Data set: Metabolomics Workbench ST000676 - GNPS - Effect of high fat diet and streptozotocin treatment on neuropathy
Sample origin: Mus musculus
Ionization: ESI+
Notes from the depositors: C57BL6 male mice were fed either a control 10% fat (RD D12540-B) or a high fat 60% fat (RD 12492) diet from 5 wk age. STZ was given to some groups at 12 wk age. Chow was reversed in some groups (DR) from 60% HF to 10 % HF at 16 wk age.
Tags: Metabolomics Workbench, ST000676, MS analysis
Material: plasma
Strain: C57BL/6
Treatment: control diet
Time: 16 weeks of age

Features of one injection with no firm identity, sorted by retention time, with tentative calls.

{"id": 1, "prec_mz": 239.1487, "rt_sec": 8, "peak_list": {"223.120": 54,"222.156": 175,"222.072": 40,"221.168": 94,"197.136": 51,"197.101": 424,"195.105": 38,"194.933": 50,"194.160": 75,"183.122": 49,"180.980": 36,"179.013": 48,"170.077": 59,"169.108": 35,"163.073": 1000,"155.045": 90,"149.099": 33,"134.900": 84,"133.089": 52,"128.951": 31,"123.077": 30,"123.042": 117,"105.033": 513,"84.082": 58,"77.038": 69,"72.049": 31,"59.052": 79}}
Mass differences fit C3H6 to 197.101. Low-mass fragments fit 84.082 C5H10N+. No confident formula. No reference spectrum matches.

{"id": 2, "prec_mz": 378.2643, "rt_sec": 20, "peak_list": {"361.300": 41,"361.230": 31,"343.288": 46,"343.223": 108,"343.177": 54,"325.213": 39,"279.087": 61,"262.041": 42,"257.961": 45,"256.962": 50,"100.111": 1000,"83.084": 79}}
Mass differences fit H2O + NH3 to 343.223. Formula candidates: C22H36NO4+, score 0.53. Under C22H36NO4+: peaks explained: 343.223 C22H31O3+, 100.111 C6H14N+, 83.084 C6H11+. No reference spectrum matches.

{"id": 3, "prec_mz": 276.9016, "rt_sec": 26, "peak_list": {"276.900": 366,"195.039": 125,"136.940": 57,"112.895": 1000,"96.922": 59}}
Likely salt cluster ion: C4H6O4ClNa2K2+. Estimated probability 0.97.

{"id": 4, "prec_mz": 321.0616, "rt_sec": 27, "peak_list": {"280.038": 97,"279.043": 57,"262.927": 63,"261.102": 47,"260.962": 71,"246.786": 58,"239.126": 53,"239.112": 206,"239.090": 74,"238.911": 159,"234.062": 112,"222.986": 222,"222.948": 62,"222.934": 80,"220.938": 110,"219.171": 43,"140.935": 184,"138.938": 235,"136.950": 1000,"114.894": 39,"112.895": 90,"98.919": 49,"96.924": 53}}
Likely inorganic or metal-containing ion. Estimated probability 0.80.

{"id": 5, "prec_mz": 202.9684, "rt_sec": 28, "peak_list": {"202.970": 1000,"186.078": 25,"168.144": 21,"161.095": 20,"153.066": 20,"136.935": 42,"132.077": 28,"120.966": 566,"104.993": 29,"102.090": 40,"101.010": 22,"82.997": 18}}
Likely salt cluster ion: C4H6O4Na2K+. Estimated probability 0.97.

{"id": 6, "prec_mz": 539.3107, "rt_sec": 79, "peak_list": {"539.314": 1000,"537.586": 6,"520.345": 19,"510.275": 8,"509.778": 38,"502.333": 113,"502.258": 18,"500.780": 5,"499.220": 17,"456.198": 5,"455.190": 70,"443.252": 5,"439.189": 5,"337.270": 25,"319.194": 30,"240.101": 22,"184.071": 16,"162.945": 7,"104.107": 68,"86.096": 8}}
Low-mass fragments fit 104.107 C5H14NO+, 86.096 C5H12N+. Possible markers: 104.107 (choline). No confident formula. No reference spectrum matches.

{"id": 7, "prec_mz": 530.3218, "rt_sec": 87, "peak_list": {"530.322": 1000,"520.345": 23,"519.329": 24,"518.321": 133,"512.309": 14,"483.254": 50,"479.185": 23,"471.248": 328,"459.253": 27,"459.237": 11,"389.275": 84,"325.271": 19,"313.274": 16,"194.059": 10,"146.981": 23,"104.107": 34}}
Tentative composition C25H50NNaO7P+. Estimated probability 0.65.
Fragment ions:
- 104.107 C5H14NO+
- 146.981 C2H5NaO4P+
- 313.274 C19H37O3+
- 471.248 C22H41NaO7P+ loss of C3H9N
- 512.309 C25H48NNaO6P+ loss of H2O
- 530.322 C25H50NNaO7P+ precursor

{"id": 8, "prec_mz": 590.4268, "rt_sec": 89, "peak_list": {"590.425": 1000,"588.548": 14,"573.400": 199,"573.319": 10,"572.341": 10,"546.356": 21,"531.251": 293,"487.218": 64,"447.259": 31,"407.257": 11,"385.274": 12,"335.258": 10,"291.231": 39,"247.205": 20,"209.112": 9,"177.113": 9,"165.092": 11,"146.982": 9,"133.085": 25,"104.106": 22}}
Tentative composition C31H60NO9+. This spectrum alone may not be enough to confirm it.

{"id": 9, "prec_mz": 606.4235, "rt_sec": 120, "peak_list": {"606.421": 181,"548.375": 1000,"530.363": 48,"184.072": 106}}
Formula candidates: C31H60NO10+, score 0.43. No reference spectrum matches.

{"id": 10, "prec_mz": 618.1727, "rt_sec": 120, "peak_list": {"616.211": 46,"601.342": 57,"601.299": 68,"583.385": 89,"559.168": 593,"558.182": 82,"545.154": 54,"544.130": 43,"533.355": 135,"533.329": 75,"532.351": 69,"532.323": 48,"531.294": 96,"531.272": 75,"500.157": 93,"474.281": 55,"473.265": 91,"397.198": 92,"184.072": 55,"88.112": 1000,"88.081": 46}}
Low-mass fragments fit 88.112 C5H14N+. Formula candidates: C25H32NO17+, score 0.12. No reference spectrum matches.

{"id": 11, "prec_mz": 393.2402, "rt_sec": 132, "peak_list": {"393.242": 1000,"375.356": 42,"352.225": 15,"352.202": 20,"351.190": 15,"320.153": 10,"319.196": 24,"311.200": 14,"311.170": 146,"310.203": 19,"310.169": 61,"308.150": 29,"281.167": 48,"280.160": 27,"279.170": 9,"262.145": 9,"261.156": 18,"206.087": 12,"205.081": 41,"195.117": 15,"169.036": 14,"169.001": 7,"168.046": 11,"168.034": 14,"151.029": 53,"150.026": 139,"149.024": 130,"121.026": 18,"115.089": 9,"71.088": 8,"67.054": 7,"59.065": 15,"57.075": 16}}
Mass differences fit C3H6 to 351.190. Formula candidates: C21H33N2O5+, score 0.17. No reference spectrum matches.

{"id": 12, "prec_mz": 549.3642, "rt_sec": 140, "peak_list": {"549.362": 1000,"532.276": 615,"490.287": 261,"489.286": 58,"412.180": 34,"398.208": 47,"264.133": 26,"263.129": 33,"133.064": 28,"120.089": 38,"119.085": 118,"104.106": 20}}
Mass differences fit C3H9N to 490.287. Low-mass fragments fit 119.085 C9H11+. No confident formula. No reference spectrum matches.

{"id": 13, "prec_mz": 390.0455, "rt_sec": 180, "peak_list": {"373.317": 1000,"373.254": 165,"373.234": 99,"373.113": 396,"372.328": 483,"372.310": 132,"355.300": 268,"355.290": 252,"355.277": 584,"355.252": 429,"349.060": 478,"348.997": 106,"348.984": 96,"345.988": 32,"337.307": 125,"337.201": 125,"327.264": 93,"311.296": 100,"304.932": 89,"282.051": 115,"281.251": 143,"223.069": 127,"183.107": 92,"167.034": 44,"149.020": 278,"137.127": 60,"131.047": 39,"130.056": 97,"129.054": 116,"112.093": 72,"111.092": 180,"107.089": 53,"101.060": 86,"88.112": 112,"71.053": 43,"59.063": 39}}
Low-mass fragments fit 111.092 C6H11N2+, 101.060 C5H9O2+, 88.112 C5H14N+. No confident formula. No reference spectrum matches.

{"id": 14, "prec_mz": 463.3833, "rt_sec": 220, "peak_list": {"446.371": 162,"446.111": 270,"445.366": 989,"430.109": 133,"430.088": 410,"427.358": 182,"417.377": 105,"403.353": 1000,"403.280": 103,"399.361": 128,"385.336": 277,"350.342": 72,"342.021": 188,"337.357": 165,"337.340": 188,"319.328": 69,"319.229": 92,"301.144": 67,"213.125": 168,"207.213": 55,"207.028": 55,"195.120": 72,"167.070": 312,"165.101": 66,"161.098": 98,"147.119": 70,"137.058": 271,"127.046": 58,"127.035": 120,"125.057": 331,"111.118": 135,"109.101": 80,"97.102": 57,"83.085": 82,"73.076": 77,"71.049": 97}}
Mass differences fit 2 H2O to 427.358, CH2O2 to 417.377, C6H6 to 385.336. Low-mass fragments fit 111.118 C8H15+, 109.101 C8H13+, 97.102 C7H13+, 83.085 C6H11+, 73.076 C3H9N2+. No confident formula. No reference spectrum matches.

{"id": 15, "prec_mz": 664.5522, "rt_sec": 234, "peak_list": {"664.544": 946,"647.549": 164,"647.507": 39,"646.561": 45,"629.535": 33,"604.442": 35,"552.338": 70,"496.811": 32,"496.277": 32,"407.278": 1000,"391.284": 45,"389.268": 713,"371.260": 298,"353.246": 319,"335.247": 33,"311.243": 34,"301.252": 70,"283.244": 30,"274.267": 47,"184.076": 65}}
Tentative composition C40H74NO6+. Estimated probability 0.59.
Fragment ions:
- 184.076 C12H10NO+
- 301.252 C21H33O+
- 353.246 C24H33O2+
- 391.284 C24H39O4+
- 407.278 C24H39O5+
- 664.544 C40H74NO6+ precursor

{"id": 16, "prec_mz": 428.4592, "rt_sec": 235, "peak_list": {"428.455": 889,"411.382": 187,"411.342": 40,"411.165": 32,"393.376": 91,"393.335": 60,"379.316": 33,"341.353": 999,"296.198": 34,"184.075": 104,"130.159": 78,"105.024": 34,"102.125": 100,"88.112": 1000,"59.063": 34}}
Low-mass fragments fit 130.159 C8H20N+, 88.112 C5H14N+. Formula candidates: C26H58N3O+, score 0.09. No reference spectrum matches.
